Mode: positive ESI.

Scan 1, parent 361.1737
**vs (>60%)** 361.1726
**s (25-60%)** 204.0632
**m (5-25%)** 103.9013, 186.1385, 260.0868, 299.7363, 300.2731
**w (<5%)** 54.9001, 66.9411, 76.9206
The ion is C17H26N2NaO5+. A better scan would help confirm this. Estimated probability 0.90. Retention time: 3.3 min.
Assigned peaks: 204.0632 C9H11NNaO3+ (loss of C8H15NO2) | 361.1726 C17H26N2NaO5+ (precursor)

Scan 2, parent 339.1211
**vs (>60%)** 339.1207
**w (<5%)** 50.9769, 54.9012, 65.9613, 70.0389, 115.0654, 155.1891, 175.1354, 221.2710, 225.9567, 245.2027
Ion formula probably C18H20NaO5+. Another ion of the same compound would help confirm this. Retention time: 3.2 min.

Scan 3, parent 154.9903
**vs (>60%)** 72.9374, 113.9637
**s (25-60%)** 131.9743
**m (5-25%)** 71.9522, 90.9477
Reads as inorganic or metal-containing ion. Estimated probability 0.80. Retention time: 3.4 min.

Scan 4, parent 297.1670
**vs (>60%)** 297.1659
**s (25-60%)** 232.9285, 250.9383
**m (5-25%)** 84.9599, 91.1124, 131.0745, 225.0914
Reads as inorganic or metal-containing ion. Estimated probability 0.80. Retention time: 3.4 min.

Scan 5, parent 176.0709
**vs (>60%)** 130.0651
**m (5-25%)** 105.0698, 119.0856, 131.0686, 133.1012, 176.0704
Likely Indole-3-acetic acid, O=C(O)Cc1c[nH]c2ccccc12 (C10H9NO2, [M+H]+). Class: Indoles and derivatives. Estimated probability 0.75. Retention time: 3.2 min.
Possible structures for C10H9NO2 [M+H]+ (probability): Indole-3-acetic acid, O=C(O)Cc1c[nH]c2ccccc12 0.75 | not listed 0.25
Assigned peaks: 105.0698 C8H9+ (loss of C2HNO2) | 130.0651 C9H8N+ indolylmethyl (quinolinium) | 176.0704 C10H10NO2+ (precursor)

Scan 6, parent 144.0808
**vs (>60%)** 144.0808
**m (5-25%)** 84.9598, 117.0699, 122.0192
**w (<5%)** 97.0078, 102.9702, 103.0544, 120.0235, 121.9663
The ion is C10H10N+. May be an in-source fragment. Retention time: 3.3 min.

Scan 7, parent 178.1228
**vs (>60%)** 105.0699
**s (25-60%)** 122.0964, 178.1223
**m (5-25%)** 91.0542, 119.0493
Likely N-Phenethylpropionamide, CCC(=O)NCCc1ccccc1 (C11H15NO, [M+H]+). Class: Benzene and substituted derivatives. Estimated probability 0.76. Retention time: 3.5 min.
Possible structures for C11H15NO [M+H]+ (probability): N-Phenethylpropionamide, CCC(=O)NCCc1ccccc1 0.76 | not listed 0.24
Assigned peaks: 91.0542 C7H7+ benzyl/tropylium | 105.0699 C8H9+ (loss of C3H7NO) | 119.0493 C8H7O+ (loss of C3H9N) | 122.0964 C8H12N+ (loss of C3H4O) | 178.1223 C11H16NO+ (precursor)

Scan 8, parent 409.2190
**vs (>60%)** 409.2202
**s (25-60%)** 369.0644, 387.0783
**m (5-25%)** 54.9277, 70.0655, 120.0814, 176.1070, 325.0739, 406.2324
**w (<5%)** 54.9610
Low-mass fragments fit 120.0814 C8H10N+, 70.0655 C4H8N+. Often a marker: 120.0814 (phenylalanine immonium), 70.0655 (proline immonium); isomers are possible. No confident formula. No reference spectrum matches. Retention time: 3.4 min.

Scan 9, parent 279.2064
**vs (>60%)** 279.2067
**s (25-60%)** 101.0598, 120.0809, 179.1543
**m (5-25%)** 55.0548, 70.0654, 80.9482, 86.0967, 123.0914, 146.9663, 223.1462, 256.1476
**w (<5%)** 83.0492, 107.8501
Ion formula probably C16H27N2O2+. Estimated probability 0.84. Retention time: 3.3 min.
Assigned peaks: 55.0548 C4H7+ | 70.0654 C4H8N+ | 83.0492 C5H7O+ (loss of C11H20N2O) | 86.0967 C5H12N+ (loss of C11H15NO2) | 101.0598 C5H9O2+ (loss of C11H18N2) | 120.0809 C8H10N+ (loss of C8H17NO2) | 123.0914 C7H11N2+ (loss of C9H16O2) | 179.1543 C11H19N2+ (loss of C5H8O2) | 279.2067 C16H27N2O2+ (precursor)

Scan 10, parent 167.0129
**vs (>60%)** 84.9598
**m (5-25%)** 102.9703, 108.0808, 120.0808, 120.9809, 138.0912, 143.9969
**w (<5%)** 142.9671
Reads as calcium adduct ion (CaC5H7N2O2+). Estimated probability 0.86. Retention time: 3.3 min.

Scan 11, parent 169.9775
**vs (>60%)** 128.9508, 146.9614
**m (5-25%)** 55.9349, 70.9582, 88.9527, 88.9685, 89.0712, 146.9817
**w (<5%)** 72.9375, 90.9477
Reads as inorganic or metal-containing ion. Estimated probability 0.80. Retention time: 3.2 min.

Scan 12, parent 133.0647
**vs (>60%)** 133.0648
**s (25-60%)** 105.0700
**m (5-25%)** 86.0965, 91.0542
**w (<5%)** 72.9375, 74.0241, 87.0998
Precursor loses CO to 105.0700, C2H2O to 91.0542. Low-mass fragments fit 105.0700 C8H9+, 91.0542 C7H7+, 86.0965 C5H12N+. Often a marker: 91.0542 (benzyl or tropylium), 86.0965 (leucine or isoleucine immonium); isomers are possible. No confident formula. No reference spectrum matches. Retention time: 3.3 min.

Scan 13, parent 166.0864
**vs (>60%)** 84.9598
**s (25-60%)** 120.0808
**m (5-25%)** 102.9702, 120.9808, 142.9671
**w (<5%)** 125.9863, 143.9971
The ion is C9H12NO2+. Some main peaks are unassigned, so the spectrum may be mixed. Retention time: 3.3 min.

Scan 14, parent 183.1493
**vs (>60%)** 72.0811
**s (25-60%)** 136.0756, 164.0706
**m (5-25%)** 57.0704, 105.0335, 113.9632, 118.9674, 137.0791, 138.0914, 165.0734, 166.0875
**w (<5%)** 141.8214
The ion is C10H19N2O+. Some main peaks are unassigned, so the spectrum may be mixed. Retention time: 3.3 min.

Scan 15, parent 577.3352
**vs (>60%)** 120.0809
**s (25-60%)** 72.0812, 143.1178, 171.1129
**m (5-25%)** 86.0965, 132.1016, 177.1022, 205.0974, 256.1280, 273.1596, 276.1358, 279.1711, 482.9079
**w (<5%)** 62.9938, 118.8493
Ion C28H45N6O7+, likely [M+H]+ of C28H44N6O7; structure open. Estimated probability 0.87. Retention time: 3.4 min.
Assigned peaks: 72.0812 C4H10N+ | 86.0965 C5H12N+ | 120.0809 C8H10N+ | 132.1016 C6H14NO2+ | 143.1178 C7H15N2O+ | 171.1129 C8H15N2O2+ | 177.1022 C10H13N2O+ | 205.0974 C11H13N2O2+ | 273.1596 C16H21N2O2+ | 279.1711 C15H23N2O3+

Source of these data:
Organism: Rattus
Mass spectrometer: Q Exactive
Preparation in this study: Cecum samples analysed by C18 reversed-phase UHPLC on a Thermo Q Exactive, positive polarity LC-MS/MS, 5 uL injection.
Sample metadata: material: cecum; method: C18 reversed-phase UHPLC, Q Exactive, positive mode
Project: SEED - Rat Cecum
Keywords: SEED, CMI, rat, cecum
